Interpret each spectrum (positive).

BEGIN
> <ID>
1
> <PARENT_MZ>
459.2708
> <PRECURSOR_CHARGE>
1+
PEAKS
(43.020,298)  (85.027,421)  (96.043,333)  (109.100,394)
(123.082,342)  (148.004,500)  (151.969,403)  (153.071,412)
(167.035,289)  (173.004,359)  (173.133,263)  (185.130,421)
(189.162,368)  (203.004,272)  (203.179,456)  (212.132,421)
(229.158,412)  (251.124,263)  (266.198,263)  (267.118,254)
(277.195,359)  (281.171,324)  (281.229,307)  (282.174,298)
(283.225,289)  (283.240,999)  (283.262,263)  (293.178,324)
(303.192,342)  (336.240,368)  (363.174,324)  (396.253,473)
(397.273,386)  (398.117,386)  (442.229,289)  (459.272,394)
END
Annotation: Tentative composition C27H39O6+. This scan alone may not settle the call. Much of the strong signal is not assigned to this ion. Retention 631 s. Collision energy 20.

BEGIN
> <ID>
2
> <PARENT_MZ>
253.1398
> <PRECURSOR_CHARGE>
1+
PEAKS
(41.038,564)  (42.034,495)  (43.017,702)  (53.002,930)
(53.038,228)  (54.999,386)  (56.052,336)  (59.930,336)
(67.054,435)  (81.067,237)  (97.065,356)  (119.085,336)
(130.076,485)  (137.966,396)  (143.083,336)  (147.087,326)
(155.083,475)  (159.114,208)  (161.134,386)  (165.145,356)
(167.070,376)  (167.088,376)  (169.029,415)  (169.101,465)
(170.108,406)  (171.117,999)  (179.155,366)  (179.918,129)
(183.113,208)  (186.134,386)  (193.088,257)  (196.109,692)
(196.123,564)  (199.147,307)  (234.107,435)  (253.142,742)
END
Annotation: Fragments with one fitting formula: 97.065 C6H9O+, 67.054 C5H7+. No confident formula. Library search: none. Retention 630 s. Collision energy 20.

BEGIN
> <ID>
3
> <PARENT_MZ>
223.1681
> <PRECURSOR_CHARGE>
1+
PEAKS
(41.040,383)  (43.017,444)[C2H3O+]  (43.054,347)[C3H7+]  (53.040,359)
(55.017,783)[C3H3O+]  (55.024,147)  (55.054,999)[C4H7+]  (57.032,57)
(57.071,98)  (66.041,151)  (67.032,184)  (67.052,179)
(67.058,143)  (77.038,159)[C6H5+]  (79.054,559)[C6H7+]  (81.069,122)[C6H9+]
(93.070,167)[C7H9+]  (105.069,155)[C8H9+]  (107.085,461)[C8H11+]  (115.053,122)[C9H7+]
(121.103,98)  (128.062,188)  (131.088,135)  (136.085,94)
(139.109,184)  (163.149,220)
END
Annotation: Tentative composition C14H23O2+. Estimated probability 0.81. Retention 629 s. Collision energy 20.

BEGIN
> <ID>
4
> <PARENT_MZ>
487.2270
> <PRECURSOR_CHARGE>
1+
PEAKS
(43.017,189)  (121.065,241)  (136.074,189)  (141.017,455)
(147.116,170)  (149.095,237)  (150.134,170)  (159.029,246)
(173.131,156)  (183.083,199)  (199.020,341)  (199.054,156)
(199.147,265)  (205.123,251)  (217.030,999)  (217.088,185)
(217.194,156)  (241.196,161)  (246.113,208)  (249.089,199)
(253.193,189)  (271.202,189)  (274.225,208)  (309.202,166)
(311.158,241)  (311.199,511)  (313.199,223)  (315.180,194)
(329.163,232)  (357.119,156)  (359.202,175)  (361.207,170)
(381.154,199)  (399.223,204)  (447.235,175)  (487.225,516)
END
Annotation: Fragments with one fitting formula: 159.029 C6H7O5+, 149.095 C10H13O+, 147.116 C11H15+, 121.065 C8H9O+. No confident formula. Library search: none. Retention 629 s. Collision energy 20.

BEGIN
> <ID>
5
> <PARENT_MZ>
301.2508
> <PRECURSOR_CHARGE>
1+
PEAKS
(41.038,166)[C3H5+]  (43.018,233)[C2H3O+]  (45.034,175)[C2H5O+]  (55.054,999)[C4H7+]
(67.054,233)[C5H7+]  (69.070,216)[C5H9+]  (79.053,416)[C6H7+]  (93.070,379)[C7H9+]
(97.010,225)  (105.068,191)  (107.085,191)[C8H11+]  (115.055,166)[C9H7+]
(117.070,162)[C9H9+]  (121.101,187)[C9H13+]  (129.069,308)[C10H9+]  (131.081,221)
(141.125,171)  (147.088,179)  (147.117,229)[C11H15+]  (149.059,154)
(149.132,470)[C11H17+]  (159.115,391)[C12H15+]  (161.130,229)  (165.089,229)
(172.168,246)  (175.147,270)[C13H19+]  (186.138,154)  (187.113,158)
(201.086,287)  (227.180,229)  (242.248,483)  (243.226,204)
(259.231,187)  (282.131,171)  (283.240,620)[C21H31+]  (285.223,179)
END
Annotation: Tentative composition C21H33O+. Estimated probability 0.80. Retention 632 s. Collision energy 20.
Ranked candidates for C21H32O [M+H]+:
0.19 5alpha-Pregn-2-en-20-one, CC(=O)C1CCC2C3CCC4CC=CCC4(C)C3CCC12C
0.09 C=CC1CCC2C3CC=C4CC(O)CCC4(C)C3CCC12C
0.04 CCC1CC=C2C3CCC4CC(=O)CCC4(C)C3CCC21C
0.68 not listed

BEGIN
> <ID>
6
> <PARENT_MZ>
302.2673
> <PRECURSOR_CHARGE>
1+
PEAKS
(41.039,406)[C3H5+]  (43.018,242)[C2H3O+]  (43.054,370)[C3H7+]  (44.026,73)
(44.049,549)[C2H6N+]  (45.032,60)[C2H5O+]  (46.065,75)[C2H8N+]  (55.017,69)[C3H3O+]
(55.054,263)[C4H7+]  (56.049,453)[C3H6N+]  (56.058,62)  (57.070,224)[C4H9+]
(69.069,62)[C5H9+]  (74.060,184)[C3H8NO+]  (85.029,60)[C4H5O2+]  (88.076,141)[C4H10NO+]
(93.070,67)[C7H9+]  (95.085,118)[C7H11+]  (105.070,74)[C8H9+]  (135.117,108)[C10H15+]
(143.083,62)  (149.086,59)  (149.130,101)  (153.087,140)
(156.979,63)  (161.131,109)[C12H17+]  (201.968,59)  (217.199,67)
(227.164,118)  (242.246,396)[C15H32NO+]  (242.271,78)  (245.177,68)
(257.228,77)  (283.241,237)  (284.244,94)  (302.267,999)[precursor]
END
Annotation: Tentative composition C17H36NO3+. Estimated probability 0.57. Retention 630 s. Collision energy 20.

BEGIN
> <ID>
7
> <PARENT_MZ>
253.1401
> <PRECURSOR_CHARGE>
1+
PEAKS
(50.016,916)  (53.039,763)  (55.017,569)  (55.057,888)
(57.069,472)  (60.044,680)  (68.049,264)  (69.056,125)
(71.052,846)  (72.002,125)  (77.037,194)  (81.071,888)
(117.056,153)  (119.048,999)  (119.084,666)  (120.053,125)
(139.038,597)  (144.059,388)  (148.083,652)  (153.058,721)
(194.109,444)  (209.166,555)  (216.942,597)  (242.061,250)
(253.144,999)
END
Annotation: Fragments with one fitting formula: 68.049 C4H6N+, 60.044 C2H6NO+, 55.017 C3H3O+, 53.039 C4H5+. No confident formula. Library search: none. Retention 631 s. Collision energy 20.

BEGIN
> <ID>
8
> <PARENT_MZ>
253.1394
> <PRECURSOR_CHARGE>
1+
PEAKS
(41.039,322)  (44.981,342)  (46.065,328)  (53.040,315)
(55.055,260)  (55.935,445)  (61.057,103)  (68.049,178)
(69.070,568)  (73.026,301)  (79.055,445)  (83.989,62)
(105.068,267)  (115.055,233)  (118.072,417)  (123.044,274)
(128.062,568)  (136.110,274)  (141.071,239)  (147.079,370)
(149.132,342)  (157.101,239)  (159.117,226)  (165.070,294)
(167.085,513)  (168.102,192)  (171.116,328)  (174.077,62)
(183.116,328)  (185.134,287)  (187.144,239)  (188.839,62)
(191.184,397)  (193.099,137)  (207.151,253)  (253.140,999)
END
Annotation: Fragments with one fitting formula: 69.070 C5H9+, 55.055 C4H7+, 46.065 C2H8N+. No confident formula. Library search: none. Retention 631 s. Collision energy 20.

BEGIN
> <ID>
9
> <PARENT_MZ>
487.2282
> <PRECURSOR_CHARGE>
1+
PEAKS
(43.017,282)[C2H3O+]  (44.057,215)  (45.034,797)[C2H5O+]  (53.037,185)
(69.069,173)[C5H9+]  (103.054,219)[C8H7+]  (107.085,215)[C8H11+]  (121.060,190)
(147.042,295)  (150.132,223)  (159.028,177)[C6H7O5+]  (163.113,223)
(178.968,122)  (180.147,274)  (180.998,164)[C4H5O8+]  (185.132,126)[C14H17+]
(199.021,438)[C6H8NaO6+]  (217.031,999)[C6H10NaO7+]  (245.193,110)  (254.079,181)
(269.168,177)  (277.177,169)[C15H26NaO3+]  (286.994,160)  (293.202,202)
(309.113,143)  (309.199,122)  (311.080,110)  (311.197,126)[C19H28NaO2+]
(313.196,236)  (313.236,190)[C18H33O4+]  (338.205,135)  (339.173,118)
(340.144,135)  (405.759,160)  (449.241,169)  (487.223,312)[precursor]
END
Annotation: Tentative composition C25H36NaO8+. Estimated probability 0.57. Retention 630 s. Collision energy 20.

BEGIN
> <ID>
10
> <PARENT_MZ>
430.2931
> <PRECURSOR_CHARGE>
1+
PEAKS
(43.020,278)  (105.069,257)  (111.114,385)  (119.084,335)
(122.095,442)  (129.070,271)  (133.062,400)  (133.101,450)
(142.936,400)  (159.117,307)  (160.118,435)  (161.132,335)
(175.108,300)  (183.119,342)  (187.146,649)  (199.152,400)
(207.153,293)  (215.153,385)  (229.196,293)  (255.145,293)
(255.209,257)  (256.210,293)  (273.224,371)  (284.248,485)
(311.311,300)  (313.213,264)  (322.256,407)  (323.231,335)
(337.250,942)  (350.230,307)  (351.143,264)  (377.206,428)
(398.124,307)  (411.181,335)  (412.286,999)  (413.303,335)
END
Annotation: Tentative composition C26H40NO4+. Much of the strong signal is not assigned to this ion. Retention 632 s. Collision energy 20.

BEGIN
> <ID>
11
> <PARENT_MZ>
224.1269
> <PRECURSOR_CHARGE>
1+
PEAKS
(41.039,568)[C3H5+]  (43.018,112)[C2H3O+]  (43.055,722)[C3H7+]  (43.988,77)
(53.038,343)[C4H5+]  (54.047,129)  (55.017,277)[C3H3O+]  (55.054,626)[C4H7+]
(55.065,102)  (66.044,145)  (67.054,412)[C5H7+]  (76.039,66)[C2H6NO2+]
(77.040,80)  (79.054,999)[C6H7+]  (81.069,165)[C6H9+]  (85.064,129)[C5H9O+]
(91.054,288)[C7H7+]  (93.031,156)  (93.069,126)[C7H9+]  (93.076,159)
(131.084,123)[C10H11+]  (132.060,107)  (145.880,82)  (224.126,63)[precursor]
END
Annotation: Tentative composition C12H18NO3+. Estimated probability 0.71. Retention 630 s. Collision energy 20.

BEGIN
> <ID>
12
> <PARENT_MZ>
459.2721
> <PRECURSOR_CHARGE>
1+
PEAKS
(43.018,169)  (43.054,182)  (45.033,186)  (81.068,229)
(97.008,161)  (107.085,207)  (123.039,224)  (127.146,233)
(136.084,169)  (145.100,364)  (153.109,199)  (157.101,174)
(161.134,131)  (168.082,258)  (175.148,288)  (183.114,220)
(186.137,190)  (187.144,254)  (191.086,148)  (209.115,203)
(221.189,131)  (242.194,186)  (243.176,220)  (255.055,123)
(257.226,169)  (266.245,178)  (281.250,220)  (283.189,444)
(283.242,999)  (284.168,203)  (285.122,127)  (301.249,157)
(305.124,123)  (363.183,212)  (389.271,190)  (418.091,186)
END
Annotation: Tentative composition C27H39O6+. Retention 631 s. Collision energy 20.

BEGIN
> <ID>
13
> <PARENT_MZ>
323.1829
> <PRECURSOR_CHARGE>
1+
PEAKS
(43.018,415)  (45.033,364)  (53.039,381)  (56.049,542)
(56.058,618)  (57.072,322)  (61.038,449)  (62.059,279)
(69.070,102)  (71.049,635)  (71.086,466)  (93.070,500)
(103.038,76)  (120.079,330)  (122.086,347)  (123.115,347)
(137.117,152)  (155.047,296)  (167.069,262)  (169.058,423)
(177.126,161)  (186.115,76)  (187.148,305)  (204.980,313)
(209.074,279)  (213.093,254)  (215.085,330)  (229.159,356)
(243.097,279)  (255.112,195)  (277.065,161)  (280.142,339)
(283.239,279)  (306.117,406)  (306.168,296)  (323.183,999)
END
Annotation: Losses from the precursor: C6H10O4 to 177.126. Fragments with one fitting formula: 103.038 C4H7O3+, 71.049 C4H7O+, 69.070 C5H9+, 62.059 C2H8NO+, 53.039 C4H5+, 45.033 C2H5O+, 43.018 C2H3O+. No confident formula. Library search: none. Retention 632 s. Collision energy 20.

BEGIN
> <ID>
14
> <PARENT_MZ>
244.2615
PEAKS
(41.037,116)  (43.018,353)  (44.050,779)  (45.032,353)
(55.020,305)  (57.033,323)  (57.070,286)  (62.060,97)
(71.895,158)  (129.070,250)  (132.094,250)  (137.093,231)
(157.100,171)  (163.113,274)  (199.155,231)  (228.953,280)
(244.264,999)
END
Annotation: Fragments with one fitting formula: 62.060 C2H8NO+, 44.050 C2H6N+, 43.018 C2H3O+. No confident formula. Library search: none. Retention 630 s. Collision energy 20.

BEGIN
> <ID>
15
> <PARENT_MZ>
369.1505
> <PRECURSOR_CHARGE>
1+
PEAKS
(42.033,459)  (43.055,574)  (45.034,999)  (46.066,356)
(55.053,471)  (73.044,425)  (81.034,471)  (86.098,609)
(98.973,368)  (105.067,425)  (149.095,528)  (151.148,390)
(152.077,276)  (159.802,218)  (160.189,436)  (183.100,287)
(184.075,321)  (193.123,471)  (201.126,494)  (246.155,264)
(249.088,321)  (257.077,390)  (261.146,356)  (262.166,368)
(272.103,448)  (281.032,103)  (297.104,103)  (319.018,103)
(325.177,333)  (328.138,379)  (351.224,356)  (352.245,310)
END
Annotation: Fragments with one fitting formula: 149.095 C10H13O+, 81.034 C5H5O+, 45.034 C2H5O+, 42.033 C2H4N+. No confident formula. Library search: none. Retention 630 s. Collision energy 20.

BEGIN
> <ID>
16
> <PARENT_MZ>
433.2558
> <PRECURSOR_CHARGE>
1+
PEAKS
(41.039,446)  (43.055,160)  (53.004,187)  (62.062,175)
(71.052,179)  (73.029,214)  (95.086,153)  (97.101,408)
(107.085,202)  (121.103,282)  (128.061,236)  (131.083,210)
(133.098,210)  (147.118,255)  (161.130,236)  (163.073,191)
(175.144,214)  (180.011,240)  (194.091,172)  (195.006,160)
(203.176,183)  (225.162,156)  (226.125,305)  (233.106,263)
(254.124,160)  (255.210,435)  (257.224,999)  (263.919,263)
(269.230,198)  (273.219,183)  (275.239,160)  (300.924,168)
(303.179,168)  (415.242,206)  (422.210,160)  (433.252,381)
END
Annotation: Tentative composition C25H37O6+. Retention 631 s. Collision energy 20.

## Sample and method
Sample origin: Homo sapiens
Acquired on: Bruker TIMS tof MS
Extract: FASP residue (concentrate)
Material: urine
Run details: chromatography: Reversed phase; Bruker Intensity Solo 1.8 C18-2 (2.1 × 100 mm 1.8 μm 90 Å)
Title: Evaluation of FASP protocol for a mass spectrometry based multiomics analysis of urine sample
